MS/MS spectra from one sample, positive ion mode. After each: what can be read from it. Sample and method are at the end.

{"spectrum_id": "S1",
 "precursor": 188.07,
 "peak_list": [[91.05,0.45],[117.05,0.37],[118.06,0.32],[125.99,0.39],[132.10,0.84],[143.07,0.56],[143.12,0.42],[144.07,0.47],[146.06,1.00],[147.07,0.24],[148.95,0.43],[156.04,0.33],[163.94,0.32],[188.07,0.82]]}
Ion formula probably C11H10NO2+. This scan alone may not settle the call. Retention 0.8 min.

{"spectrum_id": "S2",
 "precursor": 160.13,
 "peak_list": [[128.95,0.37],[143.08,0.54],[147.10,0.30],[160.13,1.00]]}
Ion formula probably C8H18NO2+. Retention 2.5 min.

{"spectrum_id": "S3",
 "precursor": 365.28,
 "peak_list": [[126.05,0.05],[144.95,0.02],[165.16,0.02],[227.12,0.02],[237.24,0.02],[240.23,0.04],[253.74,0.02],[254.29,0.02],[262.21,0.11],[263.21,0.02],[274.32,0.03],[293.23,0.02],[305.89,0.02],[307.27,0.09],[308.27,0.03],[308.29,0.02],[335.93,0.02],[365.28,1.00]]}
Tentatively Lauramidopropyl betaine, CCCCCCCCCCCC(=O)NCCC[N+](C)(C)CC(=O)[O-] or a related isomer (C19H38N2O3, [M+Na]+). Retention 4.8 min.

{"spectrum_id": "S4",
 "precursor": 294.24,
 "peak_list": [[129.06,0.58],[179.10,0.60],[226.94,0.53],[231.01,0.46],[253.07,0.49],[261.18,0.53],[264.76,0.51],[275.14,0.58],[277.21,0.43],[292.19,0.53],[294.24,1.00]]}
Ion formula probably C16H33NNaO2+. This ion alone may not settle the call. Retention 5.0 min.

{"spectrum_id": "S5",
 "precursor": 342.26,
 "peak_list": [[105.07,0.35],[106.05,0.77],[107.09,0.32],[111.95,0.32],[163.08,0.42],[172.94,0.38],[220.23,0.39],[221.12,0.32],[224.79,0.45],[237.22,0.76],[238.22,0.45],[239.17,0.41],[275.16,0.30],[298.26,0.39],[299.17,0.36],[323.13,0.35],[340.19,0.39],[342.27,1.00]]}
Ion formula probably C19H36NO4+. This scan alone may not settle the call. Retention 5.7 min.

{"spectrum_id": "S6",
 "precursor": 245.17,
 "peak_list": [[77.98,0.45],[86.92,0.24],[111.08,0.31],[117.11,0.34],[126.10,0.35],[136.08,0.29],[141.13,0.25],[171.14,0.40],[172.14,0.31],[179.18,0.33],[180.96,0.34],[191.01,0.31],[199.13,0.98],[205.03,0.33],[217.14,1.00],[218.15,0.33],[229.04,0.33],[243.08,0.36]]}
Ion formula probably C13H25O4+. This scan alone may not settle the call. Retention 5.9 min.

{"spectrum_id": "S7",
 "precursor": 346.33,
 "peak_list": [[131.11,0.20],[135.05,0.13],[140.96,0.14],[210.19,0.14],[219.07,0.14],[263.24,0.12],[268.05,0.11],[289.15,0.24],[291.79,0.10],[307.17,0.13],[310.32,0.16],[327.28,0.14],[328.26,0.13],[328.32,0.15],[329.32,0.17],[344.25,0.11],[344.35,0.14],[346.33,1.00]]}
Ion formula probably C20H44NO3+. This ion alone may not settle the call. Retention 6.0 min.

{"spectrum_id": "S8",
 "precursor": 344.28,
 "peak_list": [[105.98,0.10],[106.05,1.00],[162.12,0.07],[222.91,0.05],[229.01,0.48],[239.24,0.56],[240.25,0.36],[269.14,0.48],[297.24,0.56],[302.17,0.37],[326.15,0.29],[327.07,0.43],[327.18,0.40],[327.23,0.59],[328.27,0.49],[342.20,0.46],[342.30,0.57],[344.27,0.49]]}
Ion formula probably C19H38NO4+. This scan alone may not settle the call. Retention 6.1 min.

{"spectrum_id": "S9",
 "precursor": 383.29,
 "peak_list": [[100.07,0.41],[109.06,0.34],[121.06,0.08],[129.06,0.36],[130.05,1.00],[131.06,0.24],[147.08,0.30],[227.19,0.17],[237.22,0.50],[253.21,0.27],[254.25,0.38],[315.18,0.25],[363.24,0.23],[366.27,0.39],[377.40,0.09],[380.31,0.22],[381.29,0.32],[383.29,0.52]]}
Tentatively the lipid FA 16:1 amide of glutamine (C21H38N2O4, [M+H]+). Retention 6.1 min.

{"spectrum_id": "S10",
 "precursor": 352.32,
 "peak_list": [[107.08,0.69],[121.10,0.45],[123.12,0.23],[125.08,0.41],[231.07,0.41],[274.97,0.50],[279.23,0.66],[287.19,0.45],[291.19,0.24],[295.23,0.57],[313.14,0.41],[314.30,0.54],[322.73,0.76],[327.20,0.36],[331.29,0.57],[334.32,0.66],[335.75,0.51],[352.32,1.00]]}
Ion formula probably C20H43NNaO2+. This ion alone may not settle the call. Retention 6.3 min.

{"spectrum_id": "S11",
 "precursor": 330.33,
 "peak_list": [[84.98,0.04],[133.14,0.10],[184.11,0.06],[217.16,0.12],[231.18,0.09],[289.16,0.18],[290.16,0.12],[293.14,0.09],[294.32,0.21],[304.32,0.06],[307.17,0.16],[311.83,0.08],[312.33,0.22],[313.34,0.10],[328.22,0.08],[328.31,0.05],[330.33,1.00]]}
Ion formula probably C20H44NO2+. This scan alone may not settle the call. Retention 6.3 min.

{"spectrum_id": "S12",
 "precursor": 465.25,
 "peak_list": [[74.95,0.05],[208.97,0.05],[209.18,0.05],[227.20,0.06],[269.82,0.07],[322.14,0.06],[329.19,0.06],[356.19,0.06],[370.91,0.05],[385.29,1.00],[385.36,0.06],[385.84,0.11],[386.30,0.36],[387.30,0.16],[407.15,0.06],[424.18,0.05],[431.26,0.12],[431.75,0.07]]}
Tentatively CCCCCCCCCCCCOCCOCCOCCOCCOS(=O)(=O)O or a related isomer (C20H42O8S, [M+Na]+). This ion alone may not settle the call. Retention 6.4 min.

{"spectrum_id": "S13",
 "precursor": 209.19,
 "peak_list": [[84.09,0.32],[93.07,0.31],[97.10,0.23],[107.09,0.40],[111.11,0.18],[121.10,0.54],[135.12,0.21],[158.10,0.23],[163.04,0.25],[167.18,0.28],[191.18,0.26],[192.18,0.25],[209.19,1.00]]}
Ion formula probably C14H25O+. Retention 6.7 min.

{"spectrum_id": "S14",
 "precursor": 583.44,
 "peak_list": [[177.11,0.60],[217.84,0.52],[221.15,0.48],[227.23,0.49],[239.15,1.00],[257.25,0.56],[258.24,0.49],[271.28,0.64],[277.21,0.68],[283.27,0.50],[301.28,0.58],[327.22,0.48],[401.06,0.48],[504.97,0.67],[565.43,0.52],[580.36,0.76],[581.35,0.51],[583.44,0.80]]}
Ion formula probably C30H63O10+. Retention 6.8 min.

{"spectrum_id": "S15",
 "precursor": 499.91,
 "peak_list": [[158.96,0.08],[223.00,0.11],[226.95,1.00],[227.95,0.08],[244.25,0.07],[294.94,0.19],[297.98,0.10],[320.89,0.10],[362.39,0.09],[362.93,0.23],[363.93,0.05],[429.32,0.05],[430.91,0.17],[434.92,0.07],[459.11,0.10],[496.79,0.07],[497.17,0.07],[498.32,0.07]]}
Likely inorganic or metal-containing ion. Retention 9.6 min.

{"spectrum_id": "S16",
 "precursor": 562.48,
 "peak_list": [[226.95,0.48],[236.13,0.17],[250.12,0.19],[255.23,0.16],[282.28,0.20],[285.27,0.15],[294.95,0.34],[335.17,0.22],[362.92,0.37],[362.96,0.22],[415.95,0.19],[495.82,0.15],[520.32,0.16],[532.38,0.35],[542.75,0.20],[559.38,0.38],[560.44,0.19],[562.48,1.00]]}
Ion formula probably C33H65NNaO4+. This ion alone may not settle the call. Retention 9.7 min.

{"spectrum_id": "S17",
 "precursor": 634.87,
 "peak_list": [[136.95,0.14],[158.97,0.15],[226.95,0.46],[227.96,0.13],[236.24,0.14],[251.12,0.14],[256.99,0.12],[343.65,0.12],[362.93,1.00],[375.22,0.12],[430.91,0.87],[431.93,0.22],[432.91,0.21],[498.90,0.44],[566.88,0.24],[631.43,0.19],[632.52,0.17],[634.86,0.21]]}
Likely inorganic or metal-containing ion. Retention 9.8 min.

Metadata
Species: Homo sapiens
MS platform: maXis
Preparation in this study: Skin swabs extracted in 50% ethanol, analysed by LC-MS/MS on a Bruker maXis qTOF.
This injection: time: day 10; material: facial skin swab
Study: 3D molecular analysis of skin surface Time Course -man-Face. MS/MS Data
